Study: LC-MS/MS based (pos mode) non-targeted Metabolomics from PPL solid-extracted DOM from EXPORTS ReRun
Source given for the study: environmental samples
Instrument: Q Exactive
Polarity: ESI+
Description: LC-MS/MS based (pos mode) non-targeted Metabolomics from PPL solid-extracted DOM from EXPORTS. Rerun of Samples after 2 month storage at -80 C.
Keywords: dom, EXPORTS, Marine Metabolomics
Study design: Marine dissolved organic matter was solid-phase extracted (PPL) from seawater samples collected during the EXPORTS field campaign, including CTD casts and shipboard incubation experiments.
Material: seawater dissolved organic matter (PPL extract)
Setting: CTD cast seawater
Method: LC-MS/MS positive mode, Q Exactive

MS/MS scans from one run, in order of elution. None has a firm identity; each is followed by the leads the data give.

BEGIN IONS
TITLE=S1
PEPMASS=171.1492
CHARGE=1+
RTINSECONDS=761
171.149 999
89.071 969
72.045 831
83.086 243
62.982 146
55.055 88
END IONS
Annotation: C9H19N2O+; most likely C9H18N2O as [M+H]+. No structure assigned.
Fragment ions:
  55.055 = C4H7+
  72.045 = C3H6NO+ (loss of C6H13N)
  83.086 = C6H11+ (loss of C3H8N2O)
  89.071 = C3H9N2O+ (loss of C6H10)
  171.149 = C9H19N2O+ (precursor)
Candidates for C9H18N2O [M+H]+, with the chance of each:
  19% 3-Cyclohexyl-1,1-dimethylurea, CN(C)C(=O)NC1CCCCC1
  81% other

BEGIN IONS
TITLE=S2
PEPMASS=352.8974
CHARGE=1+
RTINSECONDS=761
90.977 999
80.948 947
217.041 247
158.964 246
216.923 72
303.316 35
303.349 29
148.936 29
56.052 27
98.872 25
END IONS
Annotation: Reads as inorganic or metal-containing ion.

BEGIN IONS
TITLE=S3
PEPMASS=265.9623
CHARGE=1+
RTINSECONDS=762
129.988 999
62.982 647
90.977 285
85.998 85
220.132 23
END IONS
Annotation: Reads as inorganic or metal-containing ion.

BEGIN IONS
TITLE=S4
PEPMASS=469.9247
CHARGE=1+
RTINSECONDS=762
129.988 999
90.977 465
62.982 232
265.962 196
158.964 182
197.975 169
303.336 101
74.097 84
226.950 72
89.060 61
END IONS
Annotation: Reads as inorganic or metal-containing ion.

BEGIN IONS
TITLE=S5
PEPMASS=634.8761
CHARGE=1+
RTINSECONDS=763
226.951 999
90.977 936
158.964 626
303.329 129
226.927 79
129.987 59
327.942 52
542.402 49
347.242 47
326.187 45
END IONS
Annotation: Reads as inorganic or metal-containing ion.

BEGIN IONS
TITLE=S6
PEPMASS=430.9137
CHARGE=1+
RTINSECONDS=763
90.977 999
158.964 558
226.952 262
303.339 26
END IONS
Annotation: Probably not a sample metabolite as such: salt cluster ion, C6H6O12Na7+.

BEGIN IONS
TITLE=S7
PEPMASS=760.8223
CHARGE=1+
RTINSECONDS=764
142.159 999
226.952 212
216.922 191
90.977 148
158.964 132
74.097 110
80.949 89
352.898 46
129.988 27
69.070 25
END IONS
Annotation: By mass alone: 142.159 C9H20N+, 74.097 C4H12N+.

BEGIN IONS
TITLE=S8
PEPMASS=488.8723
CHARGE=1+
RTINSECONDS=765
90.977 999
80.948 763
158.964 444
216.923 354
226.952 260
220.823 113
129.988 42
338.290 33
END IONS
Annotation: Reads as inorganic or metal-containing ion.

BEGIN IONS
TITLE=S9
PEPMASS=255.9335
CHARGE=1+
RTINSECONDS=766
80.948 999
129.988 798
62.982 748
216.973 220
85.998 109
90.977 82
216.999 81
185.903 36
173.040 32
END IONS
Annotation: Reads as inorganic or metal-containing ion.

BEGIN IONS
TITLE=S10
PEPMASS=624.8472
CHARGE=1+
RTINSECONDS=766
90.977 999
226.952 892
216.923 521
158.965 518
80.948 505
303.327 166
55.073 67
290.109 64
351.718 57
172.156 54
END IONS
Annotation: Reads as inorganic or metal-containing ion.

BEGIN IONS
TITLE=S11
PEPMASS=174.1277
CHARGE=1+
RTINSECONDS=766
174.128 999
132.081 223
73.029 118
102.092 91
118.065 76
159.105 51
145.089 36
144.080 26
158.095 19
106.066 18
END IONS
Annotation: [M+H]+ of C12H15N, probably 2,2,4-Trimethyl-1,2-dihydroquinoline, CC1=CC(C)(C)Nc2ccccc21. Likely class: Quinolines and derivatives.
Fragment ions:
  106.066 = C7H8N+ (loss of C5H8)
  118.065 = C8H8N+ (loss of C4H8)
  132.081 = C9H10N+ (loss of C3H6)
  145.089 = C10H11N+•
  159.105 = C11H13N+•
  174.128 = C12H16N+ (precursor)
Candidates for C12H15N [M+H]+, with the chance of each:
  76% 2,2,4-Trimethyl-1,2-dihydroquinoline, CC1=CC(C)(C)Nc2ccccc21
  24% other

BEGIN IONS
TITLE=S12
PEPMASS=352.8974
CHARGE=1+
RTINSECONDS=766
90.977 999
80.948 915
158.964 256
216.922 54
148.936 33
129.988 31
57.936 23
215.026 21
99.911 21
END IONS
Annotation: Reads as inorganic or metal-containing ion.

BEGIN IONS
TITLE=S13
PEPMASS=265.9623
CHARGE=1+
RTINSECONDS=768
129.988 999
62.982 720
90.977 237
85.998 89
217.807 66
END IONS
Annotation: Reads as inorganic or metal-containing ion.

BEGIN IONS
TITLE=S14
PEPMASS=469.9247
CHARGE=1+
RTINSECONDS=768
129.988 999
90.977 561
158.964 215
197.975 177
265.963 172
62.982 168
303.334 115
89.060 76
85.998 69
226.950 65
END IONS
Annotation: Reads as inorganic or metal-containing ion.

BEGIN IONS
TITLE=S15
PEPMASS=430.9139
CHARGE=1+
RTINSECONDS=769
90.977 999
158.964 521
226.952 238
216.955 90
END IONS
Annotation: Probably not a sample metabolite as such: salt cluster ion, C6H6O12Na7+.

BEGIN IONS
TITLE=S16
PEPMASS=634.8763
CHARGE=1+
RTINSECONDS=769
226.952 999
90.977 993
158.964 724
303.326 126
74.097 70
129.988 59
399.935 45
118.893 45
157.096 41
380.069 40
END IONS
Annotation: Reads as inorganic or metal-containing ion.

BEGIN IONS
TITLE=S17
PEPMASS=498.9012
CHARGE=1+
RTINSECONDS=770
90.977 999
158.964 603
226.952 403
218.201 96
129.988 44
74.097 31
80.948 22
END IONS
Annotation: Probably not a sample metabolite as such: salt cluster ion, C7H3O10F6Na6+.

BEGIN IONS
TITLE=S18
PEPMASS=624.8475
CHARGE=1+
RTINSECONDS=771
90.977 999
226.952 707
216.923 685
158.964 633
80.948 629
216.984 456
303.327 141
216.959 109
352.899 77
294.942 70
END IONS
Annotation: Reads as inorganic or metal-containing ion.

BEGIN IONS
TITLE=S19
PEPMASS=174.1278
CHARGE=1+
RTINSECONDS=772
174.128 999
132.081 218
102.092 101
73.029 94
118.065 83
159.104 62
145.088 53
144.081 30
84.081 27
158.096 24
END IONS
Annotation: [M+H]+ of C12H15N, probably 2,2,4-Trimethyl-1,2-dihydroquinoline, CC1=CC(C)(C)Nc2ccccc21. Likely class: Quinolines and derivatives.
Fragment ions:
  84.081 = C5H10N+ (loss of C7H6)
  118.065 = C8H8N+ (loss of C4H8)
  132.081 = C9H10N+ (loss of C3H6)
  144.081 = C10H10N+ (loss of C2H6)
  145.088 = C10H11N+•
  158.096 = C11H12N+ (loss of CH4)
  159.104 = C11H13N+•
  174.128 = C12H16N+ (precursor)
Candidates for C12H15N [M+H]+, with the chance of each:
  76% 2,2,4-Trimethyl-1,2-dihydroquinoline, CC1=CC(C)(C)Nc2ccccc21
  24% other

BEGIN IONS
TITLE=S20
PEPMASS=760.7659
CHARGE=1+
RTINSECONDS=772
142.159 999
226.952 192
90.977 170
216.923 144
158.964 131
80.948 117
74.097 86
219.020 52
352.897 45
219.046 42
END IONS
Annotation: By mass alone: 142.159 C9H20N+, 74.097 C4H12N+.

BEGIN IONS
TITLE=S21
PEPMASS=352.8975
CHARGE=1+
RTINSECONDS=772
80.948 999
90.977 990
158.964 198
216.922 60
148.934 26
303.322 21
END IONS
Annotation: Reads as inorganic or metal-containing ion.

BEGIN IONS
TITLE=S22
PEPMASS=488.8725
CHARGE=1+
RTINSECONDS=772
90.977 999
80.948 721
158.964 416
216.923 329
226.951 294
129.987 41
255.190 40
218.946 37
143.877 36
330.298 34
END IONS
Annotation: Reads as inorganic or metal-containing ion.

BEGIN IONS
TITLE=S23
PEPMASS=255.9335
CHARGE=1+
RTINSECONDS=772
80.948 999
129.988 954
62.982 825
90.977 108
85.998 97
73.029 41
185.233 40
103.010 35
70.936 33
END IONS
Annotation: Reads as inorganic or metal-containing ion.

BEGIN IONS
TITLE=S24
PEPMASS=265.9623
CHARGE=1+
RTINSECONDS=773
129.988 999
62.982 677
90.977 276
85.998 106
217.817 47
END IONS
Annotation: Reads as inorganic or metal-containing ion.

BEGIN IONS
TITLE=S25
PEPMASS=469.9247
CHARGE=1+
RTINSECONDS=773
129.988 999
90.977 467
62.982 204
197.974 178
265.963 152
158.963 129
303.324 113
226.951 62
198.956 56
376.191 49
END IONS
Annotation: Reads as inorganic or metal-containing ion.

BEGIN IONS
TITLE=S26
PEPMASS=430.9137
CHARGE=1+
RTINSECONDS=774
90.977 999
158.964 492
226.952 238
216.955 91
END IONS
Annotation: Probably not a sample metabolite as such: salt cluster ion, C6H6O12Na7+.

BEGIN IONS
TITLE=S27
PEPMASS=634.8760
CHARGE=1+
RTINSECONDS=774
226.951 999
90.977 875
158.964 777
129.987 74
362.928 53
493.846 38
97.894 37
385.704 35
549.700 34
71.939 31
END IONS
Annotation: Reads as inorganic or metal-containing ion.

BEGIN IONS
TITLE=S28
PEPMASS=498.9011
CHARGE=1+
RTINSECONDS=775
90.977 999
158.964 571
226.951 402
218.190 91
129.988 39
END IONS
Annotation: Probably not a sample metabolite as such: salt cluster ion, C7H3O10F6Na6+.

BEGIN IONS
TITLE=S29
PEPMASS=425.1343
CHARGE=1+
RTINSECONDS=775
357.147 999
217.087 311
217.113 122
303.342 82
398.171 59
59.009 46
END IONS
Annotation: Tentative formulas, best first: C22H21N2O7+ 0.31.

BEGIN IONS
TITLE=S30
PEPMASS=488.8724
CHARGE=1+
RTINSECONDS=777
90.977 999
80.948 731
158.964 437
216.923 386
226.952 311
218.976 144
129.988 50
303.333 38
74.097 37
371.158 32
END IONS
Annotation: Reads as inorganic or metal-containing ion.

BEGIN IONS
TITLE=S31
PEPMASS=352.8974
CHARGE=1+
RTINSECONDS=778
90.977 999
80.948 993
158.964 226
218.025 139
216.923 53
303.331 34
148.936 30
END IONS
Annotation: Reads as inorganic or metal-containing ion.

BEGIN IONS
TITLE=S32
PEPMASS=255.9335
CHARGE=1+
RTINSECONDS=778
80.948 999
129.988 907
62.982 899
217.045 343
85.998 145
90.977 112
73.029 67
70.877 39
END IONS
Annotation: Reads as inorganic or metal-containing ion.

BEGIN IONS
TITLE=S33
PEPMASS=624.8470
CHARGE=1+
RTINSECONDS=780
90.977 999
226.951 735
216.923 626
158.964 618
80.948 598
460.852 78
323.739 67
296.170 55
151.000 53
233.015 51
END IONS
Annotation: Reads as inorganic or metal-containing ion.

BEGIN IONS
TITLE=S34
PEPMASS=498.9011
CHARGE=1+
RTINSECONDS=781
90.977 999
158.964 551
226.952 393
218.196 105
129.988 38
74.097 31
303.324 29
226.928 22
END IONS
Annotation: Probably not a sample metabolite as such: salt cluster ion, C7H3O10F6Na6+.
